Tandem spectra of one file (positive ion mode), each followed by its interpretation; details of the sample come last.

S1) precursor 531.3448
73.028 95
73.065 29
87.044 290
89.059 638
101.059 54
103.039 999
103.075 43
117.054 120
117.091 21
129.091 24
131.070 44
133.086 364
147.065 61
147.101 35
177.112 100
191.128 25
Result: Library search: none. Ranked ion formulas (unconfirmed): C28H52O7P+ (98% of fragment height); C30H47N2O6+ (98% of fragment height); C27H51N2O6S+ (98% of fragment height). Low-mass fragments fit 133.086 C6H13O3+, 117.054 C5H9O3+, 103.039 C4H7O3+, 89.059 C4H9O2+, 87.044 C4H7O2+, 73.028 C3H5O2+. Commonly read as 133.086 (polyethylene glycol unit), 89.059 (polyethylene glycol unit), though other structures fit. RT = 6.8 min

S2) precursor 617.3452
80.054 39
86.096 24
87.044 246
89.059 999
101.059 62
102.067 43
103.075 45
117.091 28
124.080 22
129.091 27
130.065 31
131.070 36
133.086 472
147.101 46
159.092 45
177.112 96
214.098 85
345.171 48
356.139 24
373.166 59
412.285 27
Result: Ion C34H45N6O5+, likely [M+H]+ of C34H44N6O5; structure open. A better scan would help confirm this. RT = 6.9 min.
Peaks:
- 87.044 C4H7O2+
- 101.059 C5H9O2+
- 103.075 C5H11O2+
- 147.101 C7H15O3+
- 159.092 C10H11N2+
- 214.098 C12H12N3O+
- 373.166 C22H21N4O2+

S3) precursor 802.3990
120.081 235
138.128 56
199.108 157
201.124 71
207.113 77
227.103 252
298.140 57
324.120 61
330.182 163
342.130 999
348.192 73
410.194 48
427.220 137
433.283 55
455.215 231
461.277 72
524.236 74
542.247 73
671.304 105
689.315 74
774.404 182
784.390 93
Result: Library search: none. Formula: undetermined. Neutral losses: CO to 774.404. Low-mass fragments fit 138.128 C9H16N+, 120.081 C8H10N+. Commonly read as 120.081 (phenylalanine immonium), though other structures fit. RT = 6.9 min

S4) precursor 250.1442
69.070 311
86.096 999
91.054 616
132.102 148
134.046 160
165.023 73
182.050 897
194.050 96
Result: The ion is C14H20NO3+. A better scan would help confirm this. RT = 6.9 min.
Peaks:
- 69.070 C5H9+ (loss of C9H11NO3)
- 86.096 C5H12N+ (loss of C9H8O3)
- 91.054 C7H7+ (loss of C7H13NO3)
- 132.102 C6H14NO2+ (loss of C8H6O)

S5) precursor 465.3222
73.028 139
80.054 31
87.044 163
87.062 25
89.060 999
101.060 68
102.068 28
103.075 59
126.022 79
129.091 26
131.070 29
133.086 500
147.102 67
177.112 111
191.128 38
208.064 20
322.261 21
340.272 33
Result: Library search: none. Ranked ion formulas (unconfirmed): C27H45O6+ (81% of fragment height). Assuming C27H45O6+: fragments: 147.102 C7H15O3+, 103.075 C5H11O2+, 101.060 C5H9O2+, 87.044 C4H7O2+, 73.028 C3H5O2+. RT = 7.1 min

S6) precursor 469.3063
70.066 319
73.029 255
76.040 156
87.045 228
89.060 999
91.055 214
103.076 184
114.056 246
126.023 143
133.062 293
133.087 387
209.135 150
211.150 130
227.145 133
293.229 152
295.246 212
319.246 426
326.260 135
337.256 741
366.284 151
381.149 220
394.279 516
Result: Ion formula probably C28H41N2O4+. RT = 7.1 min.
Peaks:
- 70.066 C4H8N+
- 73.029 C3H5O2+
- 76.040 C2H6NO2+
- 87.045 C4H7O2+
- 91.055 C7H7+
- 103.076 C5H11O2+
- 114.056 C5H8NO2+
- 326.260 C23H34O+•

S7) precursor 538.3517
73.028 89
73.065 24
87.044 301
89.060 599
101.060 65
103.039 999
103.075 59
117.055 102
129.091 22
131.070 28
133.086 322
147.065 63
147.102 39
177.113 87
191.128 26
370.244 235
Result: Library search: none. Ranked ion formulas (unconfirmed): C26H53NO8P+ (98% of fragment height). The first would be C26H52NO8P as [M+H]+. Assuming C26H53NO8P+: main product ions: 177.113 C8H17O4+, 147.065 C6H11O4+, 133.086 C6H13O3+, 117.055 C5H9O3+, 103.075 C5H11O2+, 103.039 C4H7O3+, 101.060 C5H9O2+, 89.060 C4H9O2+, 87.044 C4H7O2+, 73.028 C3H5O2+. RT = 7.2 min

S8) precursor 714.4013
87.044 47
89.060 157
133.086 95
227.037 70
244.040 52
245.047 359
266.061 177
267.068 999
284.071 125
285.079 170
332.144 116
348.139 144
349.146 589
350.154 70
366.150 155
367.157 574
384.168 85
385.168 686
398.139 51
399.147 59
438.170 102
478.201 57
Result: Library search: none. Ranked ion formulas (unconfirmed): C43H56NO8+ (97% of fragment height). Low-mass fragments fit 133.086 C6H13O3+, 89.060 C4H9O2+. Commonly read as 89.060 (polyethylene glycol unit), though other structures fit. RT = 7.2 min

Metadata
Organism: Burkholderia
Mass spectrometer: Orbitrap ID-X
Preparation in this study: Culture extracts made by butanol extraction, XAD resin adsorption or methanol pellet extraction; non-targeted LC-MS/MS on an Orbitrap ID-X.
Medium: 2S4G
Extract: XAD resin
Method: Orbitrap ID-X LC-MS/MS
Dataset: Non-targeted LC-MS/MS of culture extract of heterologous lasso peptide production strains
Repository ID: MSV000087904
